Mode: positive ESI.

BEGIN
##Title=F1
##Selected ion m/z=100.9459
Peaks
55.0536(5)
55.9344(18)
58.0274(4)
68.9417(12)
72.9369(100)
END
Reads as inorganic or metal-containing ion. Confidence 0.80.

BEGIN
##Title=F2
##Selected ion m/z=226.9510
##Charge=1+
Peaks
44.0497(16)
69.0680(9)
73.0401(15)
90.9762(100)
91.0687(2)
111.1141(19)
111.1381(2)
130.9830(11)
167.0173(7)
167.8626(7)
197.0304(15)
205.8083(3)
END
No annotation.

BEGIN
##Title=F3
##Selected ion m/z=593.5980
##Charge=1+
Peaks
44.0500(2)
299.3057(2)
309.3265(58) (C20H41N2+)
310.3098(70) (C20H40NO+)
311.3123(5)
327.3368(83) (C20H43N2O+)
328.3384(7)
338.3434(3)
577.3788(3)
593.5958(100) (precursor)
END
[M+H]+ of C38H76N2O2; probably CCCCCCCCCCCCCCCCCC(=O)NCCNC(=O)CCCCCCCCCCCCCCCCC or a near isomer. Class: Fatty Acyls. Confidence 0.74.
Candidates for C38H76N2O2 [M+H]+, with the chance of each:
CCCCCCCCCCCCCCCCCC(=O)NCCNC(=O)CCCCCCCCCCCCCCCCC (0.74)
not listed (0.26)

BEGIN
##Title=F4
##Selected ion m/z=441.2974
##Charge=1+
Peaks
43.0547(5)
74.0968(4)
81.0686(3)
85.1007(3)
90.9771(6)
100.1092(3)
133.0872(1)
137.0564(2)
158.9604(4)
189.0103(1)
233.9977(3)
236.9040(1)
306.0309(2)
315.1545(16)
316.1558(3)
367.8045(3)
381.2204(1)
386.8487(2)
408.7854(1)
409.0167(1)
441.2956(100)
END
Tentatively Diisononyl phthalate, CC(C)CCCCCCOC(=O)c1ccccc1C(=O)OCCCCCCC(C)C or a related isomer (C26H42O4, [M+Na]+).

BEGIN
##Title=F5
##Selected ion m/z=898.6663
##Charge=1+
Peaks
107.0858(1) (C8H11+)
146.9795(2)
197.0779(1) (C8H14NaO4+)
208.2299(1)
547.4257(1)
585.4411(1)
626.8317(1)
664.5625(1)
686.6346(1)
715.5913(1)
728.0952(1)
763.5894(1)
770.8657(1)
795.4699(1)
825.3598(1)
830.5515(1)
837.6364(1)
839.3270(1)
839.5912(11) (C49H85NaO7P+ loss of C3H9N)
840.2747(1)
840.5901(3) (C48H84NNaO7P+ loss of C4H10)
894.0419(2)
898.6622(100) (precursor)
END
Probably PC O-44:6, C52H94NO7P, as [M+Na]+. Confidence 0.73.

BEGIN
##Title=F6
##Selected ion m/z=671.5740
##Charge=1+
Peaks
43.0546(15) (C3H7+)
88.9792(5)
95.0836(8)
131.0850(6) (C10H11+)
135.1172(12) (C10H15+)
151.0856(10)
151.1458(10)
159.1174(8) (C12H15+)
161.1356(5)
183.1195(6)
187.1036(6)
203.1759(8)
213.1615(5)
219.1341(6) (C12H20NaO2+)
219.2098(5) (C16H27+)
229.1886(8)
233.2174(5)
247.2401(4)
257.2204(6)
259.2379(12)
273.2593(6)
303.2272(17)
369.3505(100) (C27H45+)
370.3551(12)
383.2919(5)
445.3510(4)
553.0834(7)
639.4510(5)
END
Tentatively the lipid CE 18:2 (C45H76O2, [M+Na]+). A better scan would help confirm this. Confidence 0.54.

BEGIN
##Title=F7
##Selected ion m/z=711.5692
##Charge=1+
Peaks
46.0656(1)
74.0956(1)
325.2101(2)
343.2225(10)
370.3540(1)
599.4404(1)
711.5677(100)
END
By mass alone: 74.0956 C4H12N+, 46.0656 C2H8N+.

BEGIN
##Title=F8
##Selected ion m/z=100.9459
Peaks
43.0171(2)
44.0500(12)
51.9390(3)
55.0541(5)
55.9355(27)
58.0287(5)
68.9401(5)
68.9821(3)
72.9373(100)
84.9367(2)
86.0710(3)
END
Reads as inorganic or metal-containing ion. Confidence 0.80.

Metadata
Species: Homo sapiens
Mass spectrometer: 6545 Q-TOF LC/MS
Data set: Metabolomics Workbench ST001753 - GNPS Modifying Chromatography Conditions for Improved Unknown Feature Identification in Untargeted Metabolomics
